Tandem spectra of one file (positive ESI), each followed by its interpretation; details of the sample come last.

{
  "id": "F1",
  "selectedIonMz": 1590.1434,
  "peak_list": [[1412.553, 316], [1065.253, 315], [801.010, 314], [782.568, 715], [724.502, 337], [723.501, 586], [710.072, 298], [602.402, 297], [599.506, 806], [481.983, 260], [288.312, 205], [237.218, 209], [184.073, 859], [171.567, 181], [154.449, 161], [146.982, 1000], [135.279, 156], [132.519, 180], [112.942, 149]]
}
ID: Tentative composition C88H164N2NaO16P2+. Another ion of the same compound would help confirm this. Much of the strong signal is not assigned to this ion. tR 10.7 min. Collision energy 27.5.

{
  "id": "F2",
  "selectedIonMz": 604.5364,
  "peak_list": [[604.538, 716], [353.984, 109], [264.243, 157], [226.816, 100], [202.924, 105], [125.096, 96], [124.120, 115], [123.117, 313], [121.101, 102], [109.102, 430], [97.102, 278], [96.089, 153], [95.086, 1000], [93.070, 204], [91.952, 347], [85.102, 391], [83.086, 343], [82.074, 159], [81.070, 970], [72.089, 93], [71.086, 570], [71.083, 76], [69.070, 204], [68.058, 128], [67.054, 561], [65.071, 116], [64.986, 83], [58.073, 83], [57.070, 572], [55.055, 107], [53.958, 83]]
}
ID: Tentative composition C39H71O4+. tR 10.9 min. Collision energy 27.5.

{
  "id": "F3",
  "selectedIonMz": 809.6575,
  "peak_list": [[184.074, 1000, "C5H15NO4P+"], [146.982, 12], [125.000, 12], [86.097, 42, "C5H12N+"], [60.081, 10]]
}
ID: Ion C47H90N2O6P+, likely [M+H]+ of C47H89N2O6P; structure open. tR 11.0 min. Collision energy 27.5.

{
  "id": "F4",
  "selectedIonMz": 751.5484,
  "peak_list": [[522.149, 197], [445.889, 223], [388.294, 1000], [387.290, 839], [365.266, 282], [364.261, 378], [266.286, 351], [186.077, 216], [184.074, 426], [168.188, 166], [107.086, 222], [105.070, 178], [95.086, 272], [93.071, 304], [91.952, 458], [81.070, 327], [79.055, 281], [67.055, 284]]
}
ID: Low-mass fragments fit 107.086 C8H11+, 95.086 C7H11+, 93.071 C7H9+, 81.070 C6H9+, 79.055 C6H7+, 67.055 C5H7+. tR 11.1 min. Collision energy 27.5.

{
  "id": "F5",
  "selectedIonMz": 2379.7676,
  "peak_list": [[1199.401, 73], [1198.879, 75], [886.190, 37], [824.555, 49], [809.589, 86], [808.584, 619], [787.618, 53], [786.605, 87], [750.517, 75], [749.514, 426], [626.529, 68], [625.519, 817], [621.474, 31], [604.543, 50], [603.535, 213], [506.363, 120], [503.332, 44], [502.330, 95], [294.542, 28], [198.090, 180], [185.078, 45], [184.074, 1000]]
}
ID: Likely multiply charged ion. Another ion of the same compound would help confirm this. tR 11.1 min. Collision energy 27.5.

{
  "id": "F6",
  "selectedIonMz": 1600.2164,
  "peak_list": [[1206.847, 20], [828.726, 12], [808.274, 13], [626.521, 21], [561.570, 12], [506.364, 21], [503.336, 19], [502.332, 71], [408.345, 11], [198.089, 37], [186.078, 30], [185.078, 125], [184.074, 1000, "C5H15NO4P+"], [146.982, 11], [125.000, 31]]
}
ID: Tentative composition C90H173N2O16P2+. The spectrum may be mixed. tR 11.2 min. Collision energy 27.5.

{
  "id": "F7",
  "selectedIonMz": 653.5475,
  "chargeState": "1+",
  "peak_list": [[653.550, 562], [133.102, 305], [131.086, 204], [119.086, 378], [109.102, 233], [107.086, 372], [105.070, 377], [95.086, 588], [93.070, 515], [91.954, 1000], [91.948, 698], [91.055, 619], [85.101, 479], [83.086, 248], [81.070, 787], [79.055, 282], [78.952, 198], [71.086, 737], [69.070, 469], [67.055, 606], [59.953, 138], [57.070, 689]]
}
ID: Low-mass fragments fit 133.102 C10H13+, 131.086 C10H11+, 119.086 C9H11+, 109.102 C8H13+, 107.086 C8H11+, 105.070 C8H9+, 95.086 C7H11+, 93.070 C7H9+, 91.055 C7H7+, 85.101 C6H13+, 83.086 C6H11+, 81.070 C6H9+, 79.055 C6H7+, 71.086 C5H11+, 69.070 C5H9+, 67.055 C5H7+, 57.070 C4H9+. Often a marker: 91.055 (benzyl or tropylium); isomers are possible. tR 11.4 min. Collision energy 27.5.

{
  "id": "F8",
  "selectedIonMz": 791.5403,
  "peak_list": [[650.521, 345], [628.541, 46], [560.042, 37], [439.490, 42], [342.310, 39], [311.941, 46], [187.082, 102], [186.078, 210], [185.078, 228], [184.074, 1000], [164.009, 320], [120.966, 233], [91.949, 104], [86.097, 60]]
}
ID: Tentative composition C43H78NNaO8P+. The selected precursor is its M+1 isotope peak. tR 11.5 min. Collision energy 27.5.

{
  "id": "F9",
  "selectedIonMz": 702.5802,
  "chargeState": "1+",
  "peak_list": [[339.179, 42], [211.846, 39], [184.074, 1000, "C5H15NO4P+"], [91.953, 114], [91.948, 64]]
}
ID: Tentative composition C40H81NO6P+. tR 11.6 min. Collision energy 27.5.

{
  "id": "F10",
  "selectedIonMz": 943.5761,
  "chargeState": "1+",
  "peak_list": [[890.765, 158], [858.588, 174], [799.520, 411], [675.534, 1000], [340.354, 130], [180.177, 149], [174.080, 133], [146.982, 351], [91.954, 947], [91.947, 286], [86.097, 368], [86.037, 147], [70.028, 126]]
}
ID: Low-mass fragments fit 86.097 C5H12N+, 70.028 C3H4NO+. Often a marker: 86.097 (leucine or isoleucine immonium); isomers are possible. tR 11.9 min. Collision energy 27.5.

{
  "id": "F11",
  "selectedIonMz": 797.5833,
  "peak_list": [[786.836, 14], [733.951, 14], [656.565, 17], [549.678, 12], [482.758, 13], [401.828, 13], [203.810, 14], [199.767, 12], [186.078, 13], [185.078, 106], [184.098, 16], [184.074, 1000], [146.983, 33], [125.001, 15], [111.899, 12], [104.107, 14], [91.954, 26], [91.948, 26], [86.097, 65, "C5H12N+"], [70.998, 11], [63.035, 11], [60.081, 12]]
}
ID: Tentative composition C42H83N2NaO8P+. Another ion of the same compound would help confirm this. The spectrum may be mixed. tR 12.1 min. Collision energy 27.5.

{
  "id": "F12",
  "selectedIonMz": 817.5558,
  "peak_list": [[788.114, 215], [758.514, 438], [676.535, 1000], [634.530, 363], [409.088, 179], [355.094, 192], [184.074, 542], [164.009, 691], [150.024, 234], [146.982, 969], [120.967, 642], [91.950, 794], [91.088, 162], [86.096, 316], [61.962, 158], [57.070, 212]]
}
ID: Losses from the precursor: C2H8NO4P to 676.535. Low-mass fragments fit 91.088 C3H11N2O+, 86.096 C5H12N+, 57.070 C4H9+. tR 12.2 min. Collision energy 27.5.

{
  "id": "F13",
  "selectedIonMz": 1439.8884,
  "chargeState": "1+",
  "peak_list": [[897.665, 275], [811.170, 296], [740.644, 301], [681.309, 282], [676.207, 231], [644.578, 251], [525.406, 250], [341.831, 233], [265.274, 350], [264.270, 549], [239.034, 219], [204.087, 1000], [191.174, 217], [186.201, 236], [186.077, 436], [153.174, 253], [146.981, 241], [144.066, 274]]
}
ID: Tentative composition C71H128N3O26+. The selected precursor is its M+1 isotope peak. tR 12.8 min. Collision energy 27.5.

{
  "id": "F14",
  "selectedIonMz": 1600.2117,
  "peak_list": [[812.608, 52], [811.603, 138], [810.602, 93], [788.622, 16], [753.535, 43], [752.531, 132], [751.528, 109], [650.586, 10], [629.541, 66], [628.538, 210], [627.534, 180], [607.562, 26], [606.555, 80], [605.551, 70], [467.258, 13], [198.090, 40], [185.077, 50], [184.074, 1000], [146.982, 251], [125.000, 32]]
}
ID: Tentative composition C90H173N2O16P2+. Another ion of the same compound would help confirm this. Much of the strong signal is not assigned to this ion. tR 12.9 min. Collision energy 27.5.

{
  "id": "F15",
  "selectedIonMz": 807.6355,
  "peak_list": [[807.641, 54, "C45H89N2NaO6P+ (precursor)"], [748.563, 266, "C42H80NNaO6P+ (C3H9N lost)"], [624.571, 1000], [624.471, 52, "C34H68NNaO5P+ (C11H21NO lost)"], [584.582, 36], [494.455, 28], [468.349, 31], [323.706, 31], [266.767, 28], [185.078, 60], [184.074, 397], [146.982, 291, "C2H5NaO4P+"], [130.120, 25], [91.951, 237], [86.097, 301, "C5H12N+"]]
}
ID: Tentatively the lipid SM 40:2;O2 (C45H89N2O6P, [M+Na]+). tR 13.1 min. Collision energy 27.5.

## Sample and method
Organism or sample type: Mus musculus
Mass spectrometer: Thermo Q Exactive Orbitrap
Study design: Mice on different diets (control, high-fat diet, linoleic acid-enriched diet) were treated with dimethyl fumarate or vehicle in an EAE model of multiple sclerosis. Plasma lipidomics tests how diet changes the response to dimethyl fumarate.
Medium: high-fat diet
Treatment: dimethyl fumarate
Material: blood plasma
Run details: sample source: Plasma; diet: HFD
Dataset: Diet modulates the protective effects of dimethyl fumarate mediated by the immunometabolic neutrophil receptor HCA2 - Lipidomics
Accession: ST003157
